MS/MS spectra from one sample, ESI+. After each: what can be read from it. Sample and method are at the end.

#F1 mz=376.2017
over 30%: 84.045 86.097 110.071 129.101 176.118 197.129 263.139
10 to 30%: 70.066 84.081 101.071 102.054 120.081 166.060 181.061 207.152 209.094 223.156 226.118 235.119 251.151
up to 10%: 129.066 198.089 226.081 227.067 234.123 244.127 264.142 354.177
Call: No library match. Ranked ion formulas (unconfirmed): C15H30N5O4S+ 0.09. By mass alone: 129.066 C5H9N2O2+, 120.081 C8H10N+, 110.071 C5H8N3+, 102.054 C4H8NO2+, 101.071 C4H9N2O+, 86.097 C5H12N+, 84.081 C5H10N+, 84.045 C4H6NO+. Retention time: 217 s.

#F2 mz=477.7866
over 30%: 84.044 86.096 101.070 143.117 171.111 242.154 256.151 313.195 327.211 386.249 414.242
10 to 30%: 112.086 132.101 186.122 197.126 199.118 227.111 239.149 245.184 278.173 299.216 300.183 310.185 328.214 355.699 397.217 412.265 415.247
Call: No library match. No formula scored well. By mass alone: 101.070 C4H9N2O+, 86.096 C5H12N+, 84.044 C4H6NO+. Retention time: 224 s.

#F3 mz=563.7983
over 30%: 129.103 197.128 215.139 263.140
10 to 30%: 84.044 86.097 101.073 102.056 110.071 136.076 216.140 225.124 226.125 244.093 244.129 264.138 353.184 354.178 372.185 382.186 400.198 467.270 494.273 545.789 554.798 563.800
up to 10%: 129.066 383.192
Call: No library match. No formula scored well. Mass differences fit H2O to 545.789. By mass alone: 136.076 C8H10NO+, 129.103 C6H13N2O+, 86.097 C5H12N+, 84.044 C4H6NO+. Retention time: 217 s.

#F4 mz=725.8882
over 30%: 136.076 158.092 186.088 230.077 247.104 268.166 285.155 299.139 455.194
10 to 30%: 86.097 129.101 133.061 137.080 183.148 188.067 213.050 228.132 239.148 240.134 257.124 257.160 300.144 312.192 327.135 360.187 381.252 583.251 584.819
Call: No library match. No formula scored well. By mass alone: 158.092 C6H12N3O2+, 86.097 C5H12N+. Retention time: 215 s.

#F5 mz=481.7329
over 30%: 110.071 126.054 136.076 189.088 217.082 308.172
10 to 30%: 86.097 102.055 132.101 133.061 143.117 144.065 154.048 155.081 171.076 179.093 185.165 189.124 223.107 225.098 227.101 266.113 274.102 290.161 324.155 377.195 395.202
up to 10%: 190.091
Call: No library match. No formula scored well. By mass alone: 171.076 C7H11N2O3+, 144.065 C6H10NO3+, 136.076 C8H10NO+, 102.055 C4H8NO2+, 86.097 C5H12N+. Retention time: 217 s.

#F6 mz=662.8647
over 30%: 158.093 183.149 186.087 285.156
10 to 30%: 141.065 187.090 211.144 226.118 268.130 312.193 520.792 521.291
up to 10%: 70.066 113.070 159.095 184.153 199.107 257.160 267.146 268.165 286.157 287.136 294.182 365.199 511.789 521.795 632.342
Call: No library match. No formula scored well. By mass alone: 141.065 C6H9N2O2+, 70.066 C4H8N+. Retention time: 218 s.

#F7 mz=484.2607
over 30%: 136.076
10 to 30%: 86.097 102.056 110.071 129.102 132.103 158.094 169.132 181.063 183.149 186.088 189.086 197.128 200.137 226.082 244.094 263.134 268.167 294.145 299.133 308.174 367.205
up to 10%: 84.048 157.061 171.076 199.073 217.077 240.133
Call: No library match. No formula scored well. By mass alone: 171.076 C7H11N2O3+, 136.076 C8H10NO+, 110.071 C5H8N3+, 102.056 C4H8NO2+, 86.097 C5H12N+. Retention time: 216 s.

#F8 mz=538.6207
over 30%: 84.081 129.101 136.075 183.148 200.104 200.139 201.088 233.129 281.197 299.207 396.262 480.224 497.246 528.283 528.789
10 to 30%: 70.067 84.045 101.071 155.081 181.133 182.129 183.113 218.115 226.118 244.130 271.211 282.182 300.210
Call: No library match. No formula scored well. By mass alone: 101.071 C4H9N2O+, 84.081 C5H10N+, 84.045 C4H6NO+. Retention time: 212 s.

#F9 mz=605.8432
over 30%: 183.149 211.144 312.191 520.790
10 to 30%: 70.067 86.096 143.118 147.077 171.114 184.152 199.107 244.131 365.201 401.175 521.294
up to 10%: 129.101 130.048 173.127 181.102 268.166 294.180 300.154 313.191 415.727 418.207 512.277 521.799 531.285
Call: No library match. No formula scored well. By mass alone: 143.118 C7H15N2O+. Retention time: 217 s.

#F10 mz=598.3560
over 30%: 147.076 [C5H11N2O3+] 244.129 [C10H18N3O4+]
10 to 30%: 217.119 245.132 314.170
up to 10%: 70.067 86.097 [C5H12N+] 101.072 [C4H9N2O+] 110.071 [C5H8N3+] 129.102 [C6H13N2O+] 130.049 131.118 [C6H15N2O+] 183.149 [C10H19N2O+] 216.100 [C9H10N7+] 216.136 227.103 242.152 329.182 [C14H25N4O5+] 544.307 [C23H42N7O8+]
Call: Tentative composition C27H48N7O8+. (p = 0.67). Retention time: 218 s.

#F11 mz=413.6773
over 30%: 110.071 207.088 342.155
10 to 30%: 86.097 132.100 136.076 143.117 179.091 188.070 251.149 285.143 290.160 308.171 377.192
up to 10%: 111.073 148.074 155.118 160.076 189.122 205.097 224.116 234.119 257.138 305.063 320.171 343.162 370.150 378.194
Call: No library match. No formula scored well. By mass alone: 155.118 C8H15N2O+, 110.071 C5H8N3+, 86.097 C5H12N+. Retention time: 223 s.

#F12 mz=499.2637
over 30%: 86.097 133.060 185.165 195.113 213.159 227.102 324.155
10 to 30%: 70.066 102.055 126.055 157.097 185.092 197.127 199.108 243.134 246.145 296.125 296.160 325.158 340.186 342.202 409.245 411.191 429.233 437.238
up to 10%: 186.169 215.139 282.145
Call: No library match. No formula scored well. By mass alone: 157.097 C7H13N2O2+, 102.055 C4H8NO2+, 86.097 C5H12N+. Retention time: 213 s.

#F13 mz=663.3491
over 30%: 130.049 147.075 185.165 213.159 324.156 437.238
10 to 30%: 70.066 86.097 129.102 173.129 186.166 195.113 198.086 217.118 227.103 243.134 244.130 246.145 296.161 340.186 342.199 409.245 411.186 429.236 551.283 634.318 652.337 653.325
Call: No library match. No formula scored well. By mass alone: 130.049 C5H8NO3+, 86.097 C5H12N+, 70.066 C4H8N+. Retention time: 223 s.

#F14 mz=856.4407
over 30%: 284.125 397.208 643.330 644.332
10 to 30%: 369.213 398.211 496.277 610.320 856.440 [C37H62N9O14+ (precursor)]
up to 10%: 155.081 [C7H11N2O2+] 186.124 [C8H16N3O2+] 214.118 [C9H16N3O3+] 285.128 468.282 497.236 497.281 611.320 645.335 709.391 710.390
Call: Likely formula C37H61N9O14 ([M+H]+, ion C37H62N9O14+). Likely class: Carboxylic acids and derivatives. (p = 0.85). Retention time: 212 s.
Structure candidates for C37H61N9O14 [M+H]+, most likely first: CCC(C)C(NC(=O)C(CCC(=O)O)NC(=O)CNC(=O)C1CCCN1C(=O)C(NC(=O)C(N)CC(N)=O)C(C)C)C(=O)NC(C(=O)NC(CCC(=O)O)C(=O)O)C(C)C (in silico), p=7%; CC(C)CC(NC(=O)C(CCC(=O)O)NC(=O)CNC(=O)C1CCCN1C(=O)C(NC(=O)C(N)CC(N)=O)C(C)C)C(=O)NC(C(=O)NC(CCC(=O)O)C(=O)O)C(C)C (in silico), p=4%; something else, p=89%

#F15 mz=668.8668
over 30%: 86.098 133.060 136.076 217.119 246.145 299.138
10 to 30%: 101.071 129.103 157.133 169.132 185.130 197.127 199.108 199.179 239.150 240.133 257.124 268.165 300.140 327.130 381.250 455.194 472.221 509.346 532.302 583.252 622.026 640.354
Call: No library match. No formula scored well. By mass alone: 129.103 C6H13N2O+, 101.071 C4H9N2O+. Retention time: 222 s.

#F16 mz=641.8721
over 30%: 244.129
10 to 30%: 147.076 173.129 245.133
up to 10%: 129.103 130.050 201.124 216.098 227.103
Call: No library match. No formula scored well. By mass alone: 147.076 C5H11N2O3+, 130.050 C5H8NO3+. Retention time: 221 s.

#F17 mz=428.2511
over 30%: 130.051 147.075 173.129 [C8H17N2O2+] 244.128 [C10H18N3O4+]
10 to 30%: 86.097 [C5H12N+] 129.103 [C6H13N2O+] 201.123 [C9H17N2O3+] 216.097 [C8H14N3O4+] 216.135 [C9H18N3O3+] 227.102 [C10H15N2O4+] 303.131 [C11H19N4O6+]
up to 10%: 70.067 84.045 [C4H6NO+] 105.065 [C3H9N2O2+] 110.076 169.135 174.130 181.130 [C5H17N4O3+] 183.152 198.089 198.119 199.071 [C8H11N2O4+] 217.134 [C13H17N2O+] 233.126 245.128 254.149 [C12H20N3O3+] 305.187 [C17H25N2O3+] 416.213
Call: Tentative composition C19H34N5O6+. This spectrum alone may not be enough to confirm it. (p = 0.61). Retention time: 222 s.

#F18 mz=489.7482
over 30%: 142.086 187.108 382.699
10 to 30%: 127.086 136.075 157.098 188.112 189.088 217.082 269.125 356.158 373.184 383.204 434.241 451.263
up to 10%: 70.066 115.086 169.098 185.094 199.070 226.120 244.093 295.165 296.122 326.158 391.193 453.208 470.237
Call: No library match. No formula scored well. By mass alone: 115.086 C5H11N2O+, 70.066 C4H8N+. Retention time: 214 s.

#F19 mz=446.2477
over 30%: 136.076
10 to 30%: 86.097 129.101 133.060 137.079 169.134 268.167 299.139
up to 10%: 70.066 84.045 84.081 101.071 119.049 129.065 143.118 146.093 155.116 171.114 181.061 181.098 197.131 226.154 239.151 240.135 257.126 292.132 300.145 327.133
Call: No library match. No formula scored well. By mass alone: 169.134 C9H17N2O+, 136.076 C8H10NO+, 101.071 C4H9N2O+, 86.097 C5H12N+, 84.045 C4H6NO+. Retention time: 220 s.

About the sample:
Source given for the study: food metagenome
Mass spectrometer: maXis
Preparation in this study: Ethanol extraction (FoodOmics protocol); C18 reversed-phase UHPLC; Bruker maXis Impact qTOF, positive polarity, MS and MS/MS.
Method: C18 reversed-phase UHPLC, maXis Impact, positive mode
Material: yogurt
Extract: ethanol
Dataset: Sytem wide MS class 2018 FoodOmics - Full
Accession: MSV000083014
